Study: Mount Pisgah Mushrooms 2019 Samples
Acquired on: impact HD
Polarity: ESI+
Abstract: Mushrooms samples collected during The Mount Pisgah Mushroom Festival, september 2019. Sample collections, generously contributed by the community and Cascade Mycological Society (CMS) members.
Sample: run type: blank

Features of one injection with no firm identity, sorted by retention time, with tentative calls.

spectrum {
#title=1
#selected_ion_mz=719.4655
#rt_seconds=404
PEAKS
(81.0400 6%)
(109.0744 7%)
(120.9407 19%)
(123.0893 7%)
(461.1911 6%)
(575.5021 13%)
(576.5104 6%)
(577.5125 6%)
(599.5024 51%) [C37H68NaO4+]
(600.5062 21%)
(601.5156 11%)
(603.5176 8%)
(621.4862 100%) [C39H66NaO4+ (loss of H3PO4)]
(622.4910 52%) [C39H67NaO4+•]
(623.4944 9%)
(624.4968 6%)
(717.4472 13%)
(719.4667 44%) [C39H69NaO8P+ (precursor)]
}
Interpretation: Best ion formula, uncertain: C39H69NaO8P+. Estimated probability 0.51.

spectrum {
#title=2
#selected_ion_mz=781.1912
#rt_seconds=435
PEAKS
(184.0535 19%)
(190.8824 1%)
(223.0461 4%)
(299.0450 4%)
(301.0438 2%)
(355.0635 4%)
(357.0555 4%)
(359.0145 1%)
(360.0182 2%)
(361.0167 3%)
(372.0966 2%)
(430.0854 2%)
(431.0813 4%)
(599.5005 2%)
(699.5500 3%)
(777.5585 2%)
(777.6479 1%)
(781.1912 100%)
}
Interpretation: Formula: undetermined. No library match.

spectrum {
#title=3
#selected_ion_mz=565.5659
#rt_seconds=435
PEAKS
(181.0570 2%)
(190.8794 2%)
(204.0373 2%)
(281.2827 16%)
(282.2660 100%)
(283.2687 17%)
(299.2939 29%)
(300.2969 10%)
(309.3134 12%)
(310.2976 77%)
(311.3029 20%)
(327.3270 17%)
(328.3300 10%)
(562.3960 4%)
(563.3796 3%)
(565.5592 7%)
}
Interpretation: Ranked ion formulas (unconfirmed): C36H73N2O2+ (score 0.14, explains 55%). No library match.
